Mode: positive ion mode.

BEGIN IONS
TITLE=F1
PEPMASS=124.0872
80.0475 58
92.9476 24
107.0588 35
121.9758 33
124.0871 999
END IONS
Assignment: Ion C6H10N3+, likely [M+H]+ of C6H9N3; structure open. tR 8.9 min.

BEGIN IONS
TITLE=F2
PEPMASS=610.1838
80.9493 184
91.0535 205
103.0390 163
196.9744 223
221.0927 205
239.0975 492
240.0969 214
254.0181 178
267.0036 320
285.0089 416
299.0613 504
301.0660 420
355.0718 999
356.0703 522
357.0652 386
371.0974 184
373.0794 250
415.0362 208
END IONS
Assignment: No formula scored well. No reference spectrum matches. tR 8.7 min.

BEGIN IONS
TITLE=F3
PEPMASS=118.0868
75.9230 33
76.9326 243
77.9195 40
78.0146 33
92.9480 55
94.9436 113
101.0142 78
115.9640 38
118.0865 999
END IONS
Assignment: Ion formula probably C5H12NO2+. tR 9.0 min.

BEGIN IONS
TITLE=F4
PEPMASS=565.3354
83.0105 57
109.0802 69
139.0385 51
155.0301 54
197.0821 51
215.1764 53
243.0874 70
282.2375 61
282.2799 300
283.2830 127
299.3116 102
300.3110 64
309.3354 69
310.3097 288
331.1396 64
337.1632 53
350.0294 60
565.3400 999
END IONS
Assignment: No formula scored well. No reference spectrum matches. tR 9.0 min.

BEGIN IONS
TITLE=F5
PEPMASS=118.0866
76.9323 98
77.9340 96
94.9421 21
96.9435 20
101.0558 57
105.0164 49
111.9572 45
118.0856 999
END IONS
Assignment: Composition C5H12NO2+; not identified further. tR 8.9 min.

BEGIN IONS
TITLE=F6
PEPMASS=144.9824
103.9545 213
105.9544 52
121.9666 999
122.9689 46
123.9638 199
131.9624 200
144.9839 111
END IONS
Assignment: Likely inorganic or metal-containing ion. tR 9.0 min.

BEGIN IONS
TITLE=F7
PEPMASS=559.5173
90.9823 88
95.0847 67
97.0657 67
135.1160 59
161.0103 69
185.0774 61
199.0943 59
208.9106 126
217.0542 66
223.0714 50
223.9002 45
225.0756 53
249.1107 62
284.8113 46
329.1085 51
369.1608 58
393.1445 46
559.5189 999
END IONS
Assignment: Ion formula probably C34H68N2NaO2+. Another ion of the same compound would help confirm this. tR 8.7 min.

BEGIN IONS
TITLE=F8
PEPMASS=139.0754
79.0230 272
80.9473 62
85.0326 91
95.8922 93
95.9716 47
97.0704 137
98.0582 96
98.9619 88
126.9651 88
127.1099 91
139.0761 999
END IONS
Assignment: Ion formula probably C8H11O2+. tR 8.8 min.

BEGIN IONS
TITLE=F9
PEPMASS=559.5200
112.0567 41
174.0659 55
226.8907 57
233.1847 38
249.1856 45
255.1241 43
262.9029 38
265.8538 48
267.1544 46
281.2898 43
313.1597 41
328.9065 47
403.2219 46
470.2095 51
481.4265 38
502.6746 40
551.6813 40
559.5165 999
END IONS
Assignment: Ion formula probably C34H68N2NaO2+. Another ion of the same compound would help confirm this. tR 8.7 min.

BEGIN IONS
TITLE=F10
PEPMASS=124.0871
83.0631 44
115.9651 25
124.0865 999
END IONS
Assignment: Composition C6H10N3+; not identified further. This scan alone may not settle the call. tR 8.8 min.

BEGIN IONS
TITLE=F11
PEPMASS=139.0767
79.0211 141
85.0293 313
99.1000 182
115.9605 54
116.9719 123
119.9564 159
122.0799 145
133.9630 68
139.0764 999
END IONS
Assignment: Composition C8H11O2+; not identified further. This scan alone may not settle the call. tR 8.7 min.

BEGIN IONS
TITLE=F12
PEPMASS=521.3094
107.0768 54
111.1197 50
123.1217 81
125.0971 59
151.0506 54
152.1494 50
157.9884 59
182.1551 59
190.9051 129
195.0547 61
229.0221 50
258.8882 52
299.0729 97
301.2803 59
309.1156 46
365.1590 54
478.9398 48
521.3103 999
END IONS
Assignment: No formula scored well. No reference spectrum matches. tR 8.8 min.

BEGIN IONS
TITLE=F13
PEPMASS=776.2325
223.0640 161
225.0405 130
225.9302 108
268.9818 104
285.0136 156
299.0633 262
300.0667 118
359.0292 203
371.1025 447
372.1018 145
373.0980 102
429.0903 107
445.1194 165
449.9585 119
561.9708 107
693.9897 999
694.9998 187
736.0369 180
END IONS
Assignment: Likely siloxane background ion. tR 9.0 min.

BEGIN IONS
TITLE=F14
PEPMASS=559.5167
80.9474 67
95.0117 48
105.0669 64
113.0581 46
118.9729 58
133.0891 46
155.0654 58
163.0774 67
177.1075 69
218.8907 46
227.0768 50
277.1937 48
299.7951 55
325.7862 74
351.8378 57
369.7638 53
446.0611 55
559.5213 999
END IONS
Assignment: Ion formula probably C34H68N2NaO2+. Another ion of the same compound would help confirm this. tR 8.7 min.

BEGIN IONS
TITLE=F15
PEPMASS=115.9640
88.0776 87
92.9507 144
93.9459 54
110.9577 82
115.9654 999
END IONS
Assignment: Likely inorganic or metal-containing ion. This scan alone may not settle the call. tR 8.6 min.

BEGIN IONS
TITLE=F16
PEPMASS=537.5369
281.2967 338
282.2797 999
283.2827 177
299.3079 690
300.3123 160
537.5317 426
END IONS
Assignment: Tentatively N-[2-(hexadecanoylamino)ethyl]hexadecanamide, CCCCCCCCCCCCCCCC(=O)NCCNC(=O)CCCCCCCCCCCCCCC or a related isomer (C34H68N2O2, [M+H]+). Likely class: Fatty Acyls. tR 8.6 min.
Peaks:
281.2967: C18H37N2+
282.2797: C18H36NO+
299.3079: C18H39N2O+
537.5317: C34H69N2O2+ precursor
Candidates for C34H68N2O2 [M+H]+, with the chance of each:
N-[2-(hexadecanoylamino)ethyl]hexadecanamide, CCCCCCCCCCCCCCCC(=O)NCCNC(=O)CCCCCCCCCCCCCCC 66%
something else 34%

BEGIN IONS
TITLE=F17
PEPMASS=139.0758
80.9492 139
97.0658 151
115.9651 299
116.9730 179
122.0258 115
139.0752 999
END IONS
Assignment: Ion formula probably C8H11O2+. This scan alone may not settle the call. tR 8.7 min.

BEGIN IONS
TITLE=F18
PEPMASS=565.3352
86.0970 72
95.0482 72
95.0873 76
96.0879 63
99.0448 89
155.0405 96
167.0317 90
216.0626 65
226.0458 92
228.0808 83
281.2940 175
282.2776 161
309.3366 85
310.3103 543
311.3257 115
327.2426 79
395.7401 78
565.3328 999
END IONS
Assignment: No formula scored well. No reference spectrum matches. tR 9.0 min.

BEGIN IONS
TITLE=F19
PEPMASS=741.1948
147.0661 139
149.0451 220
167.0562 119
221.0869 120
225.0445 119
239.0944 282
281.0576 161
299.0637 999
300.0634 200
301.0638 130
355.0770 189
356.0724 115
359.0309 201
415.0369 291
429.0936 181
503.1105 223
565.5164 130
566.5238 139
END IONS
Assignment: Likely siloxane background ion. tR 9.0 min.

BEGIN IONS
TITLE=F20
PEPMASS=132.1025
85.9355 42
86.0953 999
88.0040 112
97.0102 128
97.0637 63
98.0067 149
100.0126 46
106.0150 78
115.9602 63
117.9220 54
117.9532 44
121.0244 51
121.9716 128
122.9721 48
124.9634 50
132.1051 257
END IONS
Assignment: Composition C6H14NO2+; not identified further. tR 8.6 min.

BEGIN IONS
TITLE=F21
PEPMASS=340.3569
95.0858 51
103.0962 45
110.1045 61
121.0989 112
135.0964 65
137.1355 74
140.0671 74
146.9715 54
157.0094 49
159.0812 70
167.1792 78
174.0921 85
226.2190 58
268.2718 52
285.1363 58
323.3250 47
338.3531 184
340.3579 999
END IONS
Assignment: Ion formula probably C22H46NO+. This scan alone may not settle the call. tR 8.8 min.

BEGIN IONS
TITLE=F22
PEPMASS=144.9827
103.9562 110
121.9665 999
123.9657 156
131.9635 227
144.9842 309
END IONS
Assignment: Likely inorganic or metal-containing ion. This scan alone may not settle the call. tR 8.9 min.

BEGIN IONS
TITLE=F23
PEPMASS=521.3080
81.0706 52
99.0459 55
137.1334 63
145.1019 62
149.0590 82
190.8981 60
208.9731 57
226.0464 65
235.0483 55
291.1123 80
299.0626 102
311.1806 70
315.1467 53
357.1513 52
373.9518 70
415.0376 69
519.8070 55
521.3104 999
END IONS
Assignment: No formula scored well. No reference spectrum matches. tR 8.6 min.

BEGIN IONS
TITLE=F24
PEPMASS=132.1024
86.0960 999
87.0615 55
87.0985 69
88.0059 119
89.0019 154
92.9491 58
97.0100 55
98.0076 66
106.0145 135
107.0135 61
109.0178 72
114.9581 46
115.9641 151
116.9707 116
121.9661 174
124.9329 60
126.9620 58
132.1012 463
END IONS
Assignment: Tentatively Leucine, CC(C)CC(N)C(=O)O or a related isomer (C6H13NO2, [M+H]+). Likely class: Carboxylic acids and derivatives. This scan alone may not settle the call. tR 8.6 min.
Peaks:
86.0960: C5H12N+ (loss of CH2O2)
132.1012: C6H14NO2+ precursor
Candidates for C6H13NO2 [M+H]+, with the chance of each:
Leucine, CC(C)CC(N)C(=O)O 55%
Isoleucine, CCC(C)C(N)C(=O)O 10%
something else 35%

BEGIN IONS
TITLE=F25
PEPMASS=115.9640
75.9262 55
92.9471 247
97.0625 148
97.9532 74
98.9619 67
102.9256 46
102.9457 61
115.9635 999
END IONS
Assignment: Likely inorganic or metal-containing ion. tR 8.9 min.

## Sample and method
Instrument: maXis
Preparation in this study: Stool extracted with ethanol/methanol, injected in 50% MeOH, C18 reversed-phase UHPLC, Bruker maXis Impact, positive-mode LC-MS/MS.
Sample metadata: run type: pooled QC
Dataset: CMI - UVA Fecal Metabolomics 10.11.2018
Keywords: CMI, GNPS, Fecal, Metabolomics
